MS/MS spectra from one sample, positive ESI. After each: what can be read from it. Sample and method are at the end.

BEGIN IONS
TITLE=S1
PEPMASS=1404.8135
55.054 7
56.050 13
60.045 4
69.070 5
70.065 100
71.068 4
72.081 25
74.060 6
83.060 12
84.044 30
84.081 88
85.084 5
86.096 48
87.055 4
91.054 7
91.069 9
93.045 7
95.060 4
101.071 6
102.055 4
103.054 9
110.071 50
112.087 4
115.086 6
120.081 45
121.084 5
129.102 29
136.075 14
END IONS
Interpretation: Low-mass fragments fit 136.075 C8H10NO+, 129.102 C6H13N2O+, 120.081 C8H10N+, 115.086 C5H11N2O+, 110.071 C5H8N3+, 103.054 C8H7+, 101.071 C4H9N2O+, 93.045 C5H5N2+, 91.054 C7H7+, 86.096 C5H12N+, 84.081 C5H10N+, 84.044 C4H6NO+, 83.060 C4H7N2+, 74.060 C3H8NO+, 72.081 C4H10N+, 70.065 C4H8N+, 69.070 C5H9+, 56.050 C3H6N+, 55.054 C4H7+. Possible markers: 120.081 (phenylalanine immonium), 110.071 (histidine immonium), 86.096 (leucine or isoleucine immonium). It comes off at 4.9 min.

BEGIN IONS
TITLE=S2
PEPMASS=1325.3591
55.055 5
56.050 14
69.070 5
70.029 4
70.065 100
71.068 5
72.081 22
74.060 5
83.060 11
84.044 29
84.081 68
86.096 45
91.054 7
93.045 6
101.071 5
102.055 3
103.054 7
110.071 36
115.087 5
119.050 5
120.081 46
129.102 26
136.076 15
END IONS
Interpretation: Low-mass fragments fit 136.076 C8H10NO+, 129.102 C6H13N2O+, 120.081 C8H10N+, 110.071 C5H8N3+, 103.054 C8H7+, 93.045 C5H5N2+, 91.054 C7H7+, 86.096 C5H12N+, 84.081 C5H10N+, 84.044 C4H6NO+, 83.060 C4H7N2+, 72.081 C4H10N+, 70.065 C4H8N+, 69.070 C5H9+, 56.050 C3H6N+, 55.055 C4H7+. Possible markers: 136.076 (tyrosine immonium), 120.081 (phenylalanine immonium), 110.071 (histidine immonium). It comes off at 4.9 min.

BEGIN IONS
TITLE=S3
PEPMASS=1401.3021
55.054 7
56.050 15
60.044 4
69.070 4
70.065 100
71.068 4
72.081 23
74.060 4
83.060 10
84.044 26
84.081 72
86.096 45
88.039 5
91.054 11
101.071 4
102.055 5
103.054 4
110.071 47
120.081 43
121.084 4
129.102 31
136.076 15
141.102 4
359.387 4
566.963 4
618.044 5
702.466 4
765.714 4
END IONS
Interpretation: Low-mass fragments fit 136.076 C8H10NO+, 129.102 C6H13N2O+, 120.081 C8H10N+, 110.071 C5H8N3+, 102.055 C4H8NO2+, 91.054 C7H7+, 88.039 C3H6NO2+, 86.096 C5H12N+, 84.081 C5H10N+, 84.044 C4H6NO+, 83.060 C4H7N2+, 72.081 C4H10N+, 70.065 C4H8N+, 56.050 C3H6N+, 55.054 C4H7+. Possible markers: 136.076 (tyrosine immonium), 120.081 (phenylalanine immonium), 110.071 (histidine immonium). It comes off at 4.9 min.

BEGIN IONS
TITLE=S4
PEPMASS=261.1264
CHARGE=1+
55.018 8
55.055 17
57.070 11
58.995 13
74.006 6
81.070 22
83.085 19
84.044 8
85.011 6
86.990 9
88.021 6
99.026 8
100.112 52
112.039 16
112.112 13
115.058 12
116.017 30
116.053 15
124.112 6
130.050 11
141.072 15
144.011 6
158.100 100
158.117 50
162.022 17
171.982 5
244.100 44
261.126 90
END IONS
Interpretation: Tentatively 2-[(2-pentyl-1,3-thiazolidine-4-carbonyl)amino]acetic acid, CCCCCC1NC(C(=O)NCC(=O)O)CS1 or a related isomer (C11H20N2O3S, [M+H]+). Likely class: Carboxylic acids and derivatives. Estimated probability 0.66. It comes off at 4.9 min.
Assigned peaks: 55.018: C3H3O+; 55.055: C4H7+; 57.070: C4H9+; 58.995: C2H3S+; 74.006: C2H4NS+; 81.070: C6H9+; 83.085: C6H11+; 84.044: C4H6NO+; 85.011: C4H5S+; 86.990: C3H3OS+; 88.021: C3H6NS+; 99.026: C5H7S+; 100.112: C6H14N+; 112.039: C5H6NO2+; 112.112: C7H14N+; 115.058: C6H11S+; 116.017: C4H6NOS+; 116.053: C5H10NS+; 124.112: C8H14N+; 130.050: C5H8NO3+; 141.072: C8H13S+; 144.011: C5H6NO2S+; 158.100: C8H16NS+; 158.117: C8H16NO2+; 162.022: C5H8NO3S+ loss of C6H13N; 244.100: C11H18NO3S+ loss of NH3; 261.126: C11H21N2O3S+ (precursor)
Candidates for C11H20N2O3S [M+H]+, with the chance of each: 0.66 2-[(2-pentyl-1,3-thiazolidine-4-carbonyl)amino]acetic acid, CCCCCC1NC(C(=O)NCC(=O)O)CS1; 0.34 none of these

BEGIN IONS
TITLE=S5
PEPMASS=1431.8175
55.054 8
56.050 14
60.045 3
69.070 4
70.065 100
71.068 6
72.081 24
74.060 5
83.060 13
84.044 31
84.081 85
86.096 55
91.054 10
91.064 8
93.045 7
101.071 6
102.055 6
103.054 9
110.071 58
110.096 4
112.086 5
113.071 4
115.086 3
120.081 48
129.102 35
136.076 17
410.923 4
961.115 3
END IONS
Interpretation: Low-mass fragments fit 136.076 C8H10NO+, 129.102 C6H13N2O+, 120.081 C8H10N+, 110.071 C5H8N3+, 103.054 C8H7+, 102.055 C4H8NO2+, 101.071 C4H9N2O+, 93.045 C5H5N2+, 91.054 C7H7+, 86.096 C5H12N+, 84.081 C5H10N+, 84.044 C4H6NO+, 83.060 C4H7N2+, 72.081 C4H10N+, 70.065 C4H8N+, 56.050 C3H6N+, 55.054 C4H7+. Possible markers: 136.076 (tyrosine immonium), 120.081 (phenylalanine immonium), 110.071 (histidine immonium). It comes off at 4.9 min.

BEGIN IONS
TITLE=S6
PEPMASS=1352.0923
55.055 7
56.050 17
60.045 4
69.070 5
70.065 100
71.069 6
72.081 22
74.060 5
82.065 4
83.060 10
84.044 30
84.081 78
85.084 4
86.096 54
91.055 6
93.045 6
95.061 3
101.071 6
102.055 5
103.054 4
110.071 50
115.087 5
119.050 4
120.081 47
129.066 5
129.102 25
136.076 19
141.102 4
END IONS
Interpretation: Low-mass fragments fit 136.076 C8H10NO+, 129.102 C6H13N2O+, 120.081 C8H10N+, 115.087 C5H11N2O+, 110.071 C5H8N3+, 101.071 C4H9N2O+, 93.045 C5H5N2+, 91.055 C7H7+, 86.096 C5H12N+, 84.081 C5H10N+, 84.044 C4H6NO+, 83.060 C4H7N2+, 74.060 C3H8NO+, 72.081 C4H10N+, 70.065 C4H8N+, 56.050 C3H6N+, 55.055 C4H7+. Possible markers: 136.076 (tyrosine immonium), 120.081 (phenylalanine immonium), 110.071 (histidine immonium). It comes off at 4.9 min.

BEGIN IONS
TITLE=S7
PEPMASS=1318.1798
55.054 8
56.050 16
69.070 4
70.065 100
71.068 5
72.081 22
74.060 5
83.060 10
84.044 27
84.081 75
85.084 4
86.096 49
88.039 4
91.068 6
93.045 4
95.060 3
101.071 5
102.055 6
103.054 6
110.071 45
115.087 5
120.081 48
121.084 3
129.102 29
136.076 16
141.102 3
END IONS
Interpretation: Low-mass fragments fit 136.076 C8H10NO+, 129.102 C6H13N2O+, 120.081 C8H10N+, 110.071 C5H8N3+, 103.054 C8H7+, 102.055 C4H8NO2+, 101.071 C4H9N2O+, 86.096 C5H12N+, 84.081 C5H10N+, 84.044 C4H6NO+, 83.060 C4H7N2+, 74.060 C3H8NO+, 72.081 C4H10N+, 70.065 C4H8N+, 56.050 C3H6N+, 55.054 C4H7+. Possible markers: 136.076 (tyrosine immonium), 120.081 (phenylalanine immonium), 110.071 (histidine immonium). It comes off at 4.9 min.

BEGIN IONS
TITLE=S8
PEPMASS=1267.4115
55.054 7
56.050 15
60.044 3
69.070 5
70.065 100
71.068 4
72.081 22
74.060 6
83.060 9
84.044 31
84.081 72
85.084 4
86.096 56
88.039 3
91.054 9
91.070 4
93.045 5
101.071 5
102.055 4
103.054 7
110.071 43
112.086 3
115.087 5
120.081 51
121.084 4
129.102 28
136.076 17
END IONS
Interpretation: Low-mass fragments fit 136.076 C8H10NO+, 129.102 C6H13N2O+, 120.081 C8H10N+, 115.087 C5H11N2O+, 110.071 C5H8N3+, 103.054 C8H7+, 93.045 C5H5N2+, 91.054 C7H7+, 86.096 C5H12N+, 84.081 C5H10N+, 84.044 C4H6NO+, 83.060 C4H7N2+, 74.060 C3H8NO+, 72.081 C4H10N+, 70.065 C4H8N+, 69.070 C5H9+, 56.050 C3H6N+, 55.054 C4H7+. Possible markers: 136.076 (tyrosine immonium), 120.081 (phenylalanine immonium), 110.071 (histidine immonium). It comes off at 4.9 min.

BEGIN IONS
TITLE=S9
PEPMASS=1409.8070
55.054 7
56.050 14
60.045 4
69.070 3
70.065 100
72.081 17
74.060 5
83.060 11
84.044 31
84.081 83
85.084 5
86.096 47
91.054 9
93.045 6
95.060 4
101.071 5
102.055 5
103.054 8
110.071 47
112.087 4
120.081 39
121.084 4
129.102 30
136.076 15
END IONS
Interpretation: Low-mass fragments fit 136.076 C8H10NO+, 129.102 C6H13N2O+, 120.081 C8H10N+, 110.071 C5H8N3+, 103.054 C8H7+, 101.071 C4H9N2O+, 93.045 C5H5N2+, 91.054 C7H7+, 86.096 C5H12N+, 84.081 C5H10N+, 84.044 C4H6NO+, 83.060 C4H7N2+, 74.060 C3H8NO+, 72.081 C4H10N+, 70.065 C4H8N+, 56.050 C3H6N+, 55.054 C4H7+. Possible markers: 136.076 (tyrosine immonium), 120.081 (phenylalanine immonium), 110.071 (histidine immonium). It comes off at 4.9 min.

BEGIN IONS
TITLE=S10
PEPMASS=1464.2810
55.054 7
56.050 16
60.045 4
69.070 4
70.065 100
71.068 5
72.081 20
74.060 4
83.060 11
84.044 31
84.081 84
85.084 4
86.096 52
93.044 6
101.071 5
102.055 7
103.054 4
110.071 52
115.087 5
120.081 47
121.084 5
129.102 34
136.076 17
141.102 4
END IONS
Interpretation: Low-mass fragments fit 136.076 C8H10NO+, 129.102 C6H13N2O+, 120.081 C8H10N+, 110.071 C5H8N3+, 102.055 C4H8NO2+, 101.071 C4H9N2O+, 93.044 C5H5N2+, 86.096 C5H12N+, 84.081 C5H10N+, 84.044 C4H6NO+, 83.060 C4H7N2+, 72.081 C4H10N+, 70.065 C4H8N+, 56.050 C3H6N+, 55.054 C4H7+. Possible markers: 136.076 (tyrosine immonium), 120.081 (phenylalanine immonium), 110.071 (histidine immonium). It comes off at 4.9 min.

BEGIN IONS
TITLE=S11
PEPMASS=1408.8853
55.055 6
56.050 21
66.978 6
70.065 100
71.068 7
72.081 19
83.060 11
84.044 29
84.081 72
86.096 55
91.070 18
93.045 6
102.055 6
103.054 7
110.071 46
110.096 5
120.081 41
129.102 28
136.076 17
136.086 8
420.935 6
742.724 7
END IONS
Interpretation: Low-mass fragments fit 136.076 C8H10NO+, 129.102 C6H13N2O+, 120.081 C8H10N+, 110.096 C7H12N+, 110.071 C5H8N3+, 103.054 C8H7+, 102.055 C4H8NO2+, 93.045 C5H5N2+, 86.096 C5H12N+, 84.081 C5H10N+, 84.044 C4H6NO+, 83.060 C4H7N2+, 72.081 C4H10N+, 70.065 C4H8N+, 56.050 C3H6N+, 55.055 C4H7+. Possible markers: 136.076 (tyrosine immonium), 120.081 (phenylalanine immonium), 110.071 (histidine immonium). It comes off at 4.9 min.

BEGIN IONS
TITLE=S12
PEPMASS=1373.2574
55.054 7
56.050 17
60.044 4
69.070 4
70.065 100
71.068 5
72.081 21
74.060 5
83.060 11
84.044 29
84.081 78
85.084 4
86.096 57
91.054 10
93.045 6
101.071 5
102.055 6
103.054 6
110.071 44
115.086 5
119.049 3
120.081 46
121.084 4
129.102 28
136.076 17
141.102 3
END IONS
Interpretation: Low-mass fragments fit 136.076 C8H10NO+, 129.102 C6H13N2O+, 120.081 C8H10N+, 110.071 C5H8N3+, 103.054 C8H7+, 102.055 C4H8NO2+, 101.071 C4H9N2O+, 93.045 C5H5N2+, 91.054 C7H7+, 86.096 C5H12N+, 84.081 C5H10N+, 84.044 C4H6NO+, 83.060 C4H7N2+, 72.081 C4H10N+, 70.065 C4H8N+, 56.050 C3H6N+, 55.054 C4H7+. Possible markers: 136.076 (tyrosine immonium), 120.081 (phenylalanine immonium), 110.071 (histidine immonium). It comes off at 4.9 min.

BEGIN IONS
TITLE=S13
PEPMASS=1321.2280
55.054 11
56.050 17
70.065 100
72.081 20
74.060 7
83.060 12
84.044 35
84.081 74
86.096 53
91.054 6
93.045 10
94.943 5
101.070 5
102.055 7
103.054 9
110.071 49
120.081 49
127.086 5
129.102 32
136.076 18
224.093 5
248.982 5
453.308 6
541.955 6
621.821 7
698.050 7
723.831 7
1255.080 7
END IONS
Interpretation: Low-mass fragments fit 136.076 C8H10NO+, 129.102 C6H13N2O+, 120.081 C8H10N+, 110.071 C5H8N3+, 103.054 C8H7+, 102.055 C4H8NO2+, 101.070 C4H9N2O+, 93.045 C5H5N2+, 91.054 C7H7+, 86.096 C5H12N+, 84.081 C5H10N+, 84.044 C4H6NO+, 83.060 C4H7N2+, 74.060 C3H8NO+, 72.081 C4H10N+, 70.065 C4H8N+, 56.050 C3H6N+, 55.054 C4H7+. Possible markers: 136.076 (tyrosine immonium), 120.081 (phenylalanine immonium), 110.071 (histidine immonium). It comes off at 4.9 min.

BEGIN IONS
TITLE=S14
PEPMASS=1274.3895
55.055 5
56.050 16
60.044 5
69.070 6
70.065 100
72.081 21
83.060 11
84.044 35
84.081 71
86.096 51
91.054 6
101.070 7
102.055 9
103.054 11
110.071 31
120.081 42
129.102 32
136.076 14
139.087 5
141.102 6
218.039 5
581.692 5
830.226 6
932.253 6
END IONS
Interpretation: Low-mass fragments fit 141.102 C7H13N2O+, 139.087 C7H11N2O+, 136.076 C8H10NO+, 129.102 C6H13N2O+, 120.081 C8H10N+, 110.071 C5H8N3+, 103.054 C8H7+, 102.055 C4H8NO2+, 101.070 C4H9N2O+, 91.054 C7H7+, 86.096 C5H12N+, 84.081 C5H10N+, 84.044 C4H6NO+, 83.060 C4H7N2+, 72.081 C4H10N+, 70.065 C4H8N+, 69.070 C5H9+, 56.050 C3H6N+, 55.055 C4H7+. Possible markers: 120.081 (phenylalanine immonium), 110.071 (histidine immonium), 86.096 (leucine or isoleucine immonium). It comes off at 4.9 min.

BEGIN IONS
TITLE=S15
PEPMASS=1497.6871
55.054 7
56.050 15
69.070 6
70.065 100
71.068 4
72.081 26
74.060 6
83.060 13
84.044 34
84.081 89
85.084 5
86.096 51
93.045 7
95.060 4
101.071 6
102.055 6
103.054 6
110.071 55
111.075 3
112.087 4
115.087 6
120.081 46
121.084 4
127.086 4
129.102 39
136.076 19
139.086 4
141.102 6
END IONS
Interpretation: Low-mass fragments fit 141.102 C7H13N2O+, 136.076 C8H10NO+, 129.102 C6H13N2O+, 120.081 C8H10N+, 115.087 C5H11N2O+, 110.071 C5H8N3+, 103.054 C8H7+, 102.055 C4H8NO2+, 101.071 C4H9N2O+, 93.045 C5H5N2+, 86.096 C5H12N+, 84.081 C5H10N+, 84.044 C4H6NO+, 83.060 C4H7N2+, 74.060 C3H8NO+, 72.081 C4H10N+, 70.065 C4H8N+, 69.070 C5H9+, 56.050 C3H6N+, 55.054 C4H7+. Possible markers: 136.076 (tyrosine immonium), 120.081 (phenylalanine immonium), 110.071 (histidine immonium). It comes off at 4.9 min.

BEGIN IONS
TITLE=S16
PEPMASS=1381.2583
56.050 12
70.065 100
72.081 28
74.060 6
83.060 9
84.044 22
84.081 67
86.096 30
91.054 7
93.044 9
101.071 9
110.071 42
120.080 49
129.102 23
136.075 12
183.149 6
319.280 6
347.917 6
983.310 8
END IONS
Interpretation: Low-mass fragments fit 136.075 C8H10NO+, 129.102 C6H13N2O+, 120.080 C8H10N+, 110.071 C5H8N3+, 101.071 C4H9N2O+, 93.044 C5H5N2+, 91.054 C7H7+, 86.096 C5H12N+, 84.081 C5H10N+, 84.044 C4H6NO+, 83.060 C4H7N2+, 74.060 C3H8NO+, 72.081 C4H10N+, 70.065 C4H8N+, 56.050 C3H6N+. Possible markers: 120.080 (phenylalanine immonium), 110.071 (histidine immonium), 86.096 (leucine or isoleucine immonium). It comes off at 5.0 min.

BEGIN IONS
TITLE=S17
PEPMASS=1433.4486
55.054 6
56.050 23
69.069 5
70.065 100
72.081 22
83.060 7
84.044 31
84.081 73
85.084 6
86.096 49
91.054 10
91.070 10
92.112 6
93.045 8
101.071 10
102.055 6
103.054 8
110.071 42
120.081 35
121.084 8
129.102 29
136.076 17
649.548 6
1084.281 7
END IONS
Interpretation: Low-mass fragments fit 136.076 C8H10NO+, 129.102 C6H13N2O+, 120.081 C8H10N+, 110.071 C5H8N3+, 103.054 C8H7+, 102.055 C4H8NO2+, 101.071 C4H9N2O+, 93.045 C5H5N2+, 91.054 C7H7+, 86.096 C5H12N+, 84.081 C5H10N+, 84.044 C4H6NO+, 83.060 C4H7N2+, 72.081 C4H10N+, 70.065 C4H8N+, 69.069 C5H9+, 56.050 C3H6N+, 55.054 C4H7+. Possible markers: 136.076 (tyrosine immonium), 120.081 (phenylalanine immonium), 110.071 (histidine immonium). It comes off at 5.0 min.

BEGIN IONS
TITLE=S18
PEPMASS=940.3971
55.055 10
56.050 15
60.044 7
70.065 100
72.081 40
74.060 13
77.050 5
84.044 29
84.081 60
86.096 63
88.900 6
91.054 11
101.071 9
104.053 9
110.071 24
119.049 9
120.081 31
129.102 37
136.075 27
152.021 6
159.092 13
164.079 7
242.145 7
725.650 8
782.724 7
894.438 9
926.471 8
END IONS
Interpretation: Low-mass fragments fit 159.092 C10H11N2+, 136.075 C8H10NO+, 129.102 C6H13N2O+, 120.081 C8H10N+, 110.071 C5H8N3+, 101.071 C4H9N2O+, 91.054 C7H7+, 86.096 C5H12N+, 84.081 C5H10N+, 84.044 C4H6NO+, 74.060 C3H8NO+, 72.081 C4H10N+, 70.065 C4H8N+, 60.044 C2H6NO+, 56.050 C3H6N+, 55.055 C4H7+. Possible markers: 136.075 (tyrosine immonium), 120.081 (phenylalanine immonium), 110.071 (histidine immonium). It comes off at 5.1 min.

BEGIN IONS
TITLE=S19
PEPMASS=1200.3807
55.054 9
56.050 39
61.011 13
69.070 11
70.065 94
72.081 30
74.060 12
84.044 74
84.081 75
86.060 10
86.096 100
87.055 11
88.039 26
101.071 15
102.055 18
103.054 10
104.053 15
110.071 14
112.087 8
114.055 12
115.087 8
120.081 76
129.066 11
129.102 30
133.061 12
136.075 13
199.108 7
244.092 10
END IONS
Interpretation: Low-mass fragments fit 136.075 C8H10NO+, 129.102 C6H13N2O+, 129.066 C5H9N2O2+, 120.081 C8H10N+, 115.087 C5H11N2O+, 114.055 C5H8NO2+, 112.087 C5H10N3+, 110.071 C5H8N3+, 103.054 C8H7+, 102.055 C4H8NO2+, 101.071 C4H9N2O+, 88.039 C3H6NO2+, 87.055 C3H7N2O+, 86.096 C5H12N+, 86.060 C4H8NO+, 84.081 C5H10N+, 84.044 C4H6NO+, 74.060 C3H8NO+, 72.081 C4H10N+, 70.065 C4H8N+, 69.070 C5H9+, 56.050 C3H6N+, 55.054 C4H7+. Possible markers: 120.081 (phenylalanine immonium), 86.096 (leucine or isoleucine immonium), 84.081 (lysine or pipecolate immonium). It comes off at 5.2 min.

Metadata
Organism: Mus musculus
Mass spectrometer: Q Exactive
Extract: 70% methanol
Genotype: wild type
Material: ileum
Title: BAAT knockout mouse metabolome
MassIVE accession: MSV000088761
